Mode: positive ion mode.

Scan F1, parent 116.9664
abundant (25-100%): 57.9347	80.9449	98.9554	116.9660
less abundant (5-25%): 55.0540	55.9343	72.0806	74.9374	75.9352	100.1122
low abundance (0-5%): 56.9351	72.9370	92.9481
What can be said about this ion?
Reads as inorganic or metal-containing ion. RT 0.6 min.

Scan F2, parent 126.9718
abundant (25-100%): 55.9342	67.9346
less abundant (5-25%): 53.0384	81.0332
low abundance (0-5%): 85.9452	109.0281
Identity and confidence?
Likely iron adduct ion: FeC3H5NO+. RT 0.6 min.

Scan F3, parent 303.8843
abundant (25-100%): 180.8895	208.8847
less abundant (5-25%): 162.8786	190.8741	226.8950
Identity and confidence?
Reads as inorganic or metal-containing ion. RT 0.6 min.

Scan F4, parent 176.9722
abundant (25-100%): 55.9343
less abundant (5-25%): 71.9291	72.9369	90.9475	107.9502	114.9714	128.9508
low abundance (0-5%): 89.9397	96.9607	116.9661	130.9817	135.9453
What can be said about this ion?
Reads as inorganic or metal-containing ion. RT 0.6 min.

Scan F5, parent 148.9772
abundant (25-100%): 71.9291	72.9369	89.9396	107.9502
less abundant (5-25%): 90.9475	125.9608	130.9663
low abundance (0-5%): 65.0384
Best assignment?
Reads as inorganic or metal-containing ion. RT 0.6 min.

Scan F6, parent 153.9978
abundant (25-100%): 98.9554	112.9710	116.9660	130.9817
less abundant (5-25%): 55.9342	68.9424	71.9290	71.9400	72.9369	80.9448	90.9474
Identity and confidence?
Reads as inorganic or metal-containing ion. RT 0.6 min.

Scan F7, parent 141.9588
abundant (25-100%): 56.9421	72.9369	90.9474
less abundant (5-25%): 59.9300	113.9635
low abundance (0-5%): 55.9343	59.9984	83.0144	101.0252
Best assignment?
Reads as inorganic or metal-containing ion. RT 0.7 min.

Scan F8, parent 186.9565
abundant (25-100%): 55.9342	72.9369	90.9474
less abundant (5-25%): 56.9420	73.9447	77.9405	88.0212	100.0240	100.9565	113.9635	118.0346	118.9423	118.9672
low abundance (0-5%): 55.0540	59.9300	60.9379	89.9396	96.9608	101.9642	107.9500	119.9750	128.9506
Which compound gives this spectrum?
Reads as inorganic or metal-containing ion. RT 0.7 min.

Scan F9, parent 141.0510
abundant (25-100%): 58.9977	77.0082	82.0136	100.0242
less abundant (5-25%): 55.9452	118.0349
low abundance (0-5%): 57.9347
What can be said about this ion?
Likely magnesium adduct ion: MgC4H9N2O2+. RT 0.7 min.

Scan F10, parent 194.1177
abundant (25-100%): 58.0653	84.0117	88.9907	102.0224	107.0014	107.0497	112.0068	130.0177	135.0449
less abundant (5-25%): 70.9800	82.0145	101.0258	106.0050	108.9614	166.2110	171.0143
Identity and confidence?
Ion formula probably C11H16NO2+. Some main peaks are unassigned, so the spectrum may be mixed. RT 0.7 min.

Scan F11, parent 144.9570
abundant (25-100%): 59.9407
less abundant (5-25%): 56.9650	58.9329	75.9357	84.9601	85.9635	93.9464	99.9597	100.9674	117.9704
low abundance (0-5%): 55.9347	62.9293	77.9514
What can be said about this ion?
Reads as inorganic or metal-containing ion. RT 0.7 min.

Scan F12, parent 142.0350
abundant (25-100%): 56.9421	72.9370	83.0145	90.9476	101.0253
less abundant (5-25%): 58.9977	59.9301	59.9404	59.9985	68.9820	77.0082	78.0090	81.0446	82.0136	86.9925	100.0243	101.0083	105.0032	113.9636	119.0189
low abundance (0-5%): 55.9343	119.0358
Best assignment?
Losses from the precursor: C2H2O to 100.0243, C2H4O2 to 82.0136. RT 0.7 min.

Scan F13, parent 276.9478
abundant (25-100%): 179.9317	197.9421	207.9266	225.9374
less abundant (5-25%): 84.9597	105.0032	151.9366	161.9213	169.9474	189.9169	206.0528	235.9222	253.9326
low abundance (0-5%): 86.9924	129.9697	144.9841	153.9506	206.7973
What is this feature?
Reads as inorganic or metal-containing ion. RT 0.7 min.

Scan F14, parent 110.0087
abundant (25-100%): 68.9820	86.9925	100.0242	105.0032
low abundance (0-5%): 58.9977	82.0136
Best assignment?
Likely magnesium adduct ion: MgC3H4NO2+. RT 0.7 min.

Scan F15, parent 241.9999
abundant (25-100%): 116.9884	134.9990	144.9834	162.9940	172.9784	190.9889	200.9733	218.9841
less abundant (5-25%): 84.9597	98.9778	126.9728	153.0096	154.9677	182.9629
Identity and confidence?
Ion formula probably C13H5ClNO2+. This ion alone may not settle the call. RT 0.7 min.

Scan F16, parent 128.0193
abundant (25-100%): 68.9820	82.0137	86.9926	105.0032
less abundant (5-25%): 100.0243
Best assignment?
Likely magnesium adduct ion: MgC3H6NO3+. RT 0.7 min.

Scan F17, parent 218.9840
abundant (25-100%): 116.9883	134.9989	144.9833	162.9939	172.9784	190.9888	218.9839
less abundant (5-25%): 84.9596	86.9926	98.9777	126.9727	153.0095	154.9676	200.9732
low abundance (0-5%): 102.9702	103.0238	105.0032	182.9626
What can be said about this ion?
Likely calcium adduct ion: CaC8H5NO4+. A better scan would help confirm this. RT 0.7 min.

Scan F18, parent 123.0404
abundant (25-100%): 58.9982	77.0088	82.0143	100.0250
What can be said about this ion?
Likely magnesium adduct ion: MgC4H7N2O+. RT 0.7 min.

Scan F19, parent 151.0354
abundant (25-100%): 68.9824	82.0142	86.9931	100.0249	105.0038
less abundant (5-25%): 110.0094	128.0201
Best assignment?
Likely magnesium adduct ion: MgC5H7N2O2+. RT 0.7 min.

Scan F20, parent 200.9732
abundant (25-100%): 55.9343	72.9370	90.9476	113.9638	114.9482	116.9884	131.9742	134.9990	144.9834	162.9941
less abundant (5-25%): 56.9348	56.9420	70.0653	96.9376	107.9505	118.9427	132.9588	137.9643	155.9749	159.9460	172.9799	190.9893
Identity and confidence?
Reads as inorganic or metal-containing ion. RT 0.7 min.

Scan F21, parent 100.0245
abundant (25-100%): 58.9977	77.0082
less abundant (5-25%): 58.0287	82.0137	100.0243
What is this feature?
Likely magnesium adduct ion: MgC2H6NO2+. RT 0.7 min.

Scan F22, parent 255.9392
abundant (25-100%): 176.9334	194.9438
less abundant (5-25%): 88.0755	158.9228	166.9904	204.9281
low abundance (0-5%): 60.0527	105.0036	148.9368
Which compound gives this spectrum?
Reads as inorganic or metal-containing ion. RT 0.7 min.

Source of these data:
Organism or sample type: Piper
MS platform: Orbitrap ID-X
Study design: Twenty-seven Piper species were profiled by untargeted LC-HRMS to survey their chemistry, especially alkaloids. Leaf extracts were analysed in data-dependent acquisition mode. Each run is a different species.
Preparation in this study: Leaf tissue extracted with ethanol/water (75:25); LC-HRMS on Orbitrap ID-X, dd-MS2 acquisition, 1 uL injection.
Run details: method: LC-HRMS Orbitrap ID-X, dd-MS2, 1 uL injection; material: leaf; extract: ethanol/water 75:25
Title: Piper Plants LC-HRMS Screening
Repository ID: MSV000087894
